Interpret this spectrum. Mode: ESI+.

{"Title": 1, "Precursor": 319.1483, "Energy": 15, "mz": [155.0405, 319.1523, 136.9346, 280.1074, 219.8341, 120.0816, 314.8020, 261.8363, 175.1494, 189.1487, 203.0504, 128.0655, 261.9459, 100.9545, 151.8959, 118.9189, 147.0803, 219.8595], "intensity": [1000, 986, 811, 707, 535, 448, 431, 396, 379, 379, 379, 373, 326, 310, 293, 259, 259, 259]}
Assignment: Formula: undetermined. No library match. tR 7.1 min.

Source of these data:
Instrument: Waters SYNAPT G2-S
